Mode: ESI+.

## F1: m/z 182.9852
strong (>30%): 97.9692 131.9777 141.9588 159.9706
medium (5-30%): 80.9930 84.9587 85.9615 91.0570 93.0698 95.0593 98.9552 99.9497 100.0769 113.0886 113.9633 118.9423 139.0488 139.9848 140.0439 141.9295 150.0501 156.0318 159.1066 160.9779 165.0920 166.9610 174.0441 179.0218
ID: Likely inorganic or metal-containing ion. (p = 0.65). tR 72 s.

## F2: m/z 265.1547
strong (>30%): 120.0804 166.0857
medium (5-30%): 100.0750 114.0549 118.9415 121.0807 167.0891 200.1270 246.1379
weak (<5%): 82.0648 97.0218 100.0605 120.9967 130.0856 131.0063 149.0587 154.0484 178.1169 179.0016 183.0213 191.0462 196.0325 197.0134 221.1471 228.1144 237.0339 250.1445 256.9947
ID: Fragments with one fitting formula: 120.0804 C8H10N+, 114.0549 C5H8NO2+. Often a marker: 120.0804 (phenylalanine immonium); isomers are possible. Ranked ion formulas (unconfirmed): C14H21N2O3+, score 0.31. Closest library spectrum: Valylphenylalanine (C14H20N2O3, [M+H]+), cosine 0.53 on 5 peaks; too weak to name it. tR 72 s.

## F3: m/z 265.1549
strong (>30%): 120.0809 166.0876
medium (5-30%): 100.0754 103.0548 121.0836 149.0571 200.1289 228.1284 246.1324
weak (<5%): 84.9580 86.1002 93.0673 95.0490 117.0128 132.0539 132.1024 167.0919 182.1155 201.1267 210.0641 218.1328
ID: Fragments with one fitting formula: 120.0809 C8H10N+, 100.0754 C5H10NO+. Often a marker: 120.0809 (phenylalanine immonium); isomers are possible. Formula: undetermined. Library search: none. tR 71 s.

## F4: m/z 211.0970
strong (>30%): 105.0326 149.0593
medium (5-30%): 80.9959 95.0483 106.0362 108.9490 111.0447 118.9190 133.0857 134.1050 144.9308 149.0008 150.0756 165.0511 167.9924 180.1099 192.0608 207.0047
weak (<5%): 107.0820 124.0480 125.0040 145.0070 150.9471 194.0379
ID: [M+H]+ of C11H14O4, probably 2-(2-Hydroxyethoxy)ethyl benzoate, O=C(OCCOCCO)c1ccccc1. A better scan would help confirm this. (p = 0.77). tR 77 s.
Peaks:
149.0593 C9H9O2+ (piece *CCOC(=O)c1ccccc1)
111.0447 C6H7O2+
105.0326 C7H5O+ benzoyl
95.0483 C6H7O+
Possible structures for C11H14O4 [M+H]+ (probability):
2-(2-Hydroxyethoxy)ethyl benzoate, O=C(OCCOCCO)c1ccccc1 (0.77)
other (0.23)

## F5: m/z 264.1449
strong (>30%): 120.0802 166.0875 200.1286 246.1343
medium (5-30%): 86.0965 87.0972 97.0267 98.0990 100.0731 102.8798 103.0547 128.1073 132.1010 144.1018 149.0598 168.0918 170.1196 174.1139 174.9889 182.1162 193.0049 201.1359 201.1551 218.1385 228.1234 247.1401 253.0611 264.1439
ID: Ion C11H22NO6+, likely [M+H]+ of C11H21NO6; structure open. (p = 0.82). tR 65 s.
Peaks:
264.1439 C11H22NO6+ precursor
246.1343 C11H20NO5+ (loss of H2O)
228.1234 C11H18NO4+ (loss of 2 H2O)
218.1385 C10H20NO4+ (loss of CH2O2)
200.1286 C10H18NO3+ (loss of CH2O2 + H2O)
149.0598 C9H9O2+
144.1018 C7H14NO2+
132.1010 C6H14NO2+
128.1073 C7H14NO+
120.0802 C8H10N+
103.0547 C8H7+
86.0965 C5H12N+

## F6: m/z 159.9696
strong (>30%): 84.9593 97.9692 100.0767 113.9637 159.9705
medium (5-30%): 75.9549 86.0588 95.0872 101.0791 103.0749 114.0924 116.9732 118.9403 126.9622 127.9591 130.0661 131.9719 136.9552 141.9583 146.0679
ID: Likely inorganic or metal-containing ion. (p = 0.65). tR 76 s.

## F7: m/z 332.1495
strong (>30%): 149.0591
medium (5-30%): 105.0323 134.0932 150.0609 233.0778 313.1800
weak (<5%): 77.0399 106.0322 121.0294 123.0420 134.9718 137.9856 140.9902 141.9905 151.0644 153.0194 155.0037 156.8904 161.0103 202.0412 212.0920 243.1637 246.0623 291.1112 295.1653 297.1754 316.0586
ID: [M+NH4]+ of C18H18O5, probably Diethylene glycol dibenzoate, O=C(OCCOCCOC(=O)c1ccccc1)c1ccccc1. A better scan would help confirm this. (p = 0.85). tR 75 s.
Peaks:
149.0591 C9H9O2+ (piece *CCOC(=O)c1ccccc1)
Possible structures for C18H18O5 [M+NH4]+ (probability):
Diethylene glycol dibenzoate, O=C(OCCOCCOC(=O)c1ccccc1)c1ccccc1 (0.85)
other (0.15)

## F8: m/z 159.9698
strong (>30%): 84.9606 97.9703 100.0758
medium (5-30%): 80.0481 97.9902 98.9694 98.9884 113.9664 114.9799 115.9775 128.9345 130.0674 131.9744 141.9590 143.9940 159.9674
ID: Likely inorganic or metal-containing ion. (p = 0.80). tR 75 s.

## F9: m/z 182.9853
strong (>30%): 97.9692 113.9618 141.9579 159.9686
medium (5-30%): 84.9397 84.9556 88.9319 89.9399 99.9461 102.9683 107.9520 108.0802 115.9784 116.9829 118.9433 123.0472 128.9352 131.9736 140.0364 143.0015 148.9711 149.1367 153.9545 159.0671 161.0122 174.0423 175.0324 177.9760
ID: Likely inorganic or metal-containing ion. (p = 0.65). tR 71 s.

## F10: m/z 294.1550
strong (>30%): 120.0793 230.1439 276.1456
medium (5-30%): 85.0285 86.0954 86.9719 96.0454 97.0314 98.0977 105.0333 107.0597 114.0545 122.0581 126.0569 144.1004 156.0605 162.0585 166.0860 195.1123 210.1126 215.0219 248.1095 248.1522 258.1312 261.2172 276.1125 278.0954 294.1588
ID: Ion formula probably C12H24NO7+. tR 67 s.

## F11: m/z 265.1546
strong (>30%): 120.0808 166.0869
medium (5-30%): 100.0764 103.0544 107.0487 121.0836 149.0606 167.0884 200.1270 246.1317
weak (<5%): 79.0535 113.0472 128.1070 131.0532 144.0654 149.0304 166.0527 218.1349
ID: Tentatively 2-(5-aminopentanoylamino)-3-phenylpropanoic acid, NCCCCC(=O)NC(Cc1ccccc1)C(=O)O or a related isomer (C14H20N2O3, [M+H]+). (p = 0.51). tR 68 s.
Peaks:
200.1270 C10H18NO3+ (loss of C4H3N)
166.0869 C9H12NO2+ (loss of C5H9NO)
149.0606 C9H9O2+
120.0808 C8H10N+
107.0487 C7H7O+
103.0544 C8H7+
100.0764 C5H10NO+
Possible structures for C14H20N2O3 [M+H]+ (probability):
2-(5-aminopentanoylamino)-3-phenylpropanoic acid, NCCCCC(=O)NC(Cc1ccccc1)C(=O)O (0.24)
2-(4-aminopentanoylamino)-3-phenylpropanoic acid, CC(N)CCC(=O)NC(Cc1ccccc1)C(=O)O (0.11)
2-[(4-amino-2-methylbutanoyl)amino]-3-phenylpropanoic acid, CC(CCN)C(=O)NC(Cc1ccccc1)C(=O)O (0.04)
other (0.61)

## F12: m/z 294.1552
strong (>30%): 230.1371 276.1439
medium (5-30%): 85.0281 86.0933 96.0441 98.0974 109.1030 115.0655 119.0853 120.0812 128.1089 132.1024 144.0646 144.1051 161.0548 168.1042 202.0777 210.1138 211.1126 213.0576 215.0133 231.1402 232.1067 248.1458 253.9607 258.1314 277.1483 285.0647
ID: Ion C12H24NO7+, likely [M+H]+ of C12H23NO7; structure open. tR 65 s.

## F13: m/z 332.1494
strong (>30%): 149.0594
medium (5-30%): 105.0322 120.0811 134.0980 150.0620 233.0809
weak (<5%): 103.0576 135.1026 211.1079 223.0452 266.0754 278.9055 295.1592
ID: [M+NH4]+ of C18H18O5, probably Diethylene glycol dibenzoate, O=C(OCCOCCOC(=O)c1ccccc1)c1ccccc1. A better scan would help confirm this. (p = 0.85). tR 72 s.
Peaks:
233.0809 C13H13O4+ (loss of C5H9NO)
149.0594 C9H9O2+ (piece *CCOC(=O)c1ccccc1)
Possible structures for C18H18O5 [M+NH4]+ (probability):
Diethylene glycol dibenzoate, O=C(OCCOCCOC(=O)c1ccccc1)c1ccccc1 (0.85)
other (0.15)

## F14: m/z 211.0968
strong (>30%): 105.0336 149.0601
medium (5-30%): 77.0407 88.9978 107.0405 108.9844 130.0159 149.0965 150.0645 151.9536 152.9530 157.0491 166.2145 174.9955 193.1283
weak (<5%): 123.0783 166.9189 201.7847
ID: [M+H]+ of C11H14O4, probably 2-(2-Hydroxyethoxy)ethyl benzoate, O=C(OCCOCCO)c1ccccc1. A better scan would help confirm this. (p = 0.77). tR 65 s.
Peaks:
157.0491 C7H9O4+ (loss of C4H6)
149.0965 C10H13O+ (loss of CH2O3)
149.0601 C9H9O2+ (piece *CCOC(=O)c1ccccc1)
105.0336 C7H5O+ benzoyl
Possible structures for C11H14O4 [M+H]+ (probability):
2-(2-Hydroxyethoxy)ethyl benzoate, O=C(OCCOCCO)c1ccccc1 (0.77)
other (0.23)

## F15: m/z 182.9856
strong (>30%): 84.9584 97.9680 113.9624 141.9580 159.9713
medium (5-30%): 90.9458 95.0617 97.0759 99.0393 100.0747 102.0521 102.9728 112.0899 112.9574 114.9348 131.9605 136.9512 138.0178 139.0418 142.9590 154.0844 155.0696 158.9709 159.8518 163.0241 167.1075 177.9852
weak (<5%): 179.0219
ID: Likely inorganic or metal-containing ion. (p = 0.80). tR 73 s.

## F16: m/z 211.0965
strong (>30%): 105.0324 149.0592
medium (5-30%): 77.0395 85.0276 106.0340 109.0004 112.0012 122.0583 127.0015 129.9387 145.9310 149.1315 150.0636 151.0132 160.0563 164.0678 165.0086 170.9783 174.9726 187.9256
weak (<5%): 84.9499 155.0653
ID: Ion C11H15O4+, likely [M+H]+ of C11H14O4; structure open. tR 77 s.

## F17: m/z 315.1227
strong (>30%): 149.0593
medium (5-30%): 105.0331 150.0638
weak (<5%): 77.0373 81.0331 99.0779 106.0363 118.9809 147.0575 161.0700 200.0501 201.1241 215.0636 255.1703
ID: Tentatively Diethylene glycol dibenzoate, O=C(OCCOCCOC(=O)c1ccccc1)c1ccccc1 (C18H18O5, [M+H]+). A better scan would help confirm this. (p = 0.56). tR 73 s.
Peaks:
149.0593 C9H9O2+
105.0331 C7H5O+
Possible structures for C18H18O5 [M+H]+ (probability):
Diethylene glycol dibenzoate, O=C(OCCOCCOC(=O)c1ccccc1)c1ccccc1 (0.56)
other (0.44)

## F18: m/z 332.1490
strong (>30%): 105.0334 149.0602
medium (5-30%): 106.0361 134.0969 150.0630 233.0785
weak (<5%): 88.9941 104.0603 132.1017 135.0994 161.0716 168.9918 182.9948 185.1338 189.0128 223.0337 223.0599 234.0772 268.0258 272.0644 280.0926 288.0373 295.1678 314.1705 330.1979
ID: [M+NH4]+ of C18H18O5, probably Diethylene glycol dibenzoate, O=C(OCCOCCOC(=O)c1ccccc1)c1ccccc1. A better scan would help confirm this. (p = 0.85). tR 74 s.
Peaks:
149.0602 C9H9O2+ (piece *CCOC(=O)c1ccccc1)
105.0334 C7H5O+ benzoyl
Possible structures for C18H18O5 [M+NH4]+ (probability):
Diethylene glycol dibenzoate, O=C(OCCOCCOC(=O)c1ccccc1)c1ccccc1 (0.85)
other (0.15)

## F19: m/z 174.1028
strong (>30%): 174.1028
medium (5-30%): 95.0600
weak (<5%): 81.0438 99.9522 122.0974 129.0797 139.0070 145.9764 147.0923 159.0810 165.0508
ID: Ion formula probably C10H12N3+. (p = 0.68). tR 77 s.
Peaks:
174.1028 C10H12N3+ precursor
147.0923 C9H11N2+ (loss of HCN)
95.0600 C5H7N2+ (loss of C5H5N)
81.0438 C4H5N2+ (loss of C6H7N)
Possible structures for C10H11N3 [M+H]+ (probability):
2,5-dimethyl-3-(1H-pyrrol-2-yl)pyrazine, Cc1cnc(C)c(-c2ccc[nH]2)n1 (0.12)
other (0.88)

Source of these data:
Species: Homo sapiens
Acquired on: maXis
Preparation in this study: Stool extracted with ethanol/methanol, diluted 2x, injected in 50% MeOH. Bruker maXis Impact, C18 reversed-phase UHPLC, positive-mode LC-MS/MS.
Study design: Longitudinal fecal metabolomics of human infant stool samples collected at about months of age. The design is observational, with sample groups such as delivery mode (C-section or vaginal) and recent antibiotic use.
Clinical group: vaginal birth
Treatment: antibiotic use within <1 month
Extract: 90% EtOH
Material: stool
Data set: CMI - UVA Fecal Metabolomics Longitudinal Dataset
Keywords: CMI, GNPS, Fecal, Metabolomics
Repository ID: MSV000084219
